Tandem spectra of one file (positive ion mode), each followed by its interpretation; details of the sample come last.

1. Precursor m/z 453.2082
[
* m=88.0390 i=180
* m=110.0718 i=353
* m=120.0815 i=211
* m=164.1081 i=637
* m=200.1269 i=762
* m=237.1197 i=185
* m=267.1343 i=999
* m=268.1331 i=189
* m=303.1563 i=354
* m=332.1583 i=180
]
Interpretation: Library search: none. No confident formula. Low-mass fragments fit 88.0390 C3H6NO2+. Retention 1.0 min.

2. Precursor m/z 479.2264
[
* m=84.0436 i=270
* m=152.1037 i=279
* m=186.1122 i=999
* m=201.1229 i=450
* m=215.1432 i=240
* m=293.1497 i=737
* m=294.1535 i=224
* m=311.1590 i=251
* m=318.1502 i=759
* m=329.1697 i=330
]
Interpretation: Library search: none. No confident formula. Low-mass fragments fit 84.0436 C4H6NO+. Retention 1.6 min.

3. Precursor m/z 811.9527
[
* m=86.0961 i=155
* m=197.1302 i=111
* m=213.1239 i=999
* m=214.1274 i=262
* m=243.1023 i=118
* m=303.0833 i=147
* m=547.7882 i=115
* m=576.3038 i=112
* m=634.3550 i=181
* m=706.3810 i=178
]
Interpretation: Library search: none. No confident formula. Low-mass fragments fit 86.0961 C5H12N+. Retention 2.9 min.

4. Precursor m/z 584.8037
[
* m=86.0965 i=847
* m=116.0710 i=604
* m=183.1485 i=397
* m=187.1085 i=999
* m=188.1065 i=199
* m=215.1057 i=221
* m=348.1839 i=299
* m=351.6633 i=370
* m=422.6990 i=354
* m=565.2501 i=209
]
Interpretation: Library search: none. No confident formula. Low-mass fragments fit 116.0710 C5H10NO2+, 86.0965 C5H12N+. Retention 3.0 min.

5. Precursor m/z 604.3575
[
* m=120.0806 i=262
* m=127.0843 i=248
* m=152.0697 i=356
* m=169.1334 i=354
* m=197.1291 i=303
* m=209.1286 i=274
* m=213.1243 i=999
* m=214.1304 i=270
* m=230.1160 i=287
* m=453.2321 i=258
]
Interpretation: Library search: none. No confident formula. Low-mass fragments fit 169.1334 C9H17N2O+, 120.0806 C8H10N+. Retention 3.0 min.

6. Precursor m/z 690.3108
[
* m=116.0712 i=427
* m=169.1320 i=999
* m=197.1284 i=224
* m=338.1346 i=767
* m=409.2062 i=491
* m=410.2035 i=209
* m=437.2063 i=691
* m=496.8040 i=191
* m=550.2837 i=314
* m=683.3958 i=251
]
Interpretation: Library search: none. No confident formula. Low-mass fragments fit 116.0712 C5H10NO2+. Retention 3.1 min.

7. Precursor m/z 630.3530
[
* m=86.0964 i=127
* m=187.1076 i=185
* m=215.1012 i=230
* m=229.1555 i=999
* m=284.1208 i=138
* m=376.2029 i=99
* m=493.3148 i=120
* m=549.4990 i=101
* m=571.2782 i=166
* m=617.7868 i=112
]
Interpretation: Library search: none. No confident formula. Neutral losses: C3H9N to 571.2782. Low-mass fragments fit 86.0964 C5H12N+. Retention 3.2 min.

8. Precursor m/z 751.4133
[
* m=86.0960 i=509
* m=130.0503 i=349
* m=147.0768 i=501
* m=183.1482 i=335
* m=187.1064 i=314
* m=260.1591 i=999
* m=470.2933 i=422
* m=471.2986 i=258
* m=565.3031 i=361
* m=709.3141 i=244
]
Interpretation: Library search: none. No confident formula. Low-mass fragments fit 130.0503 C5H8NO3+, 86.0960 C5H12N+. Retention 3.5 min.

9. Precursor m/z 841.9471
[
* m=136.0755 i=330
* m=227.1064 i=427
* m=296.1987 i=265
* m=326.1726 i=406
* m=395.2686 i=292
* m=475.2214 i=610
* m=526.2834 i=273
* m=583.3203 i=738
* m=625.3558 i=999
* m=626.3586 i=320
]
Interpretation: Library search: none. No confident formula. Low-mass fragments fit 136.0755 C8H10NO+. Retention 3.6 min.

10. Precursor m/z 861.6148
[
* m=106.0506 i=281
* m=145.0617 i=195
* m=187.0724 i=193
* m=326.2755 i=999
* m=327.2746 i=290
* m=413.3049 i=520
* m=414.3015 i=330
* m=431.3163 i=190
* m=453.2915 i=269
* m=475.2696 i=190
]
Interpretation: Likely formula C22H42N2O6 ([2M+H]+, ion C44H85N4O12+). This ion alone may not settle the call. Estimated probability 0.77. Retention 6.3 min.
Peaks:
414.3015 C26H40NO3+
413.3049 C27H41O3+
327.2746 C17H35N4O2+
106.0506 C3H8NO3+

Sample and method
Source: Bacteroides finegoldii
Instrument: maXis
Strain: Bacteroides finegoldii CL09T03C10
Medium: fecal culture medium with bile salts
Extract: methanol
Material: bacterial culture
Method: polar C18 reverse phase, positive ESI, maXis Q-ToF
Time: 72 h anaerobic incubation
Title: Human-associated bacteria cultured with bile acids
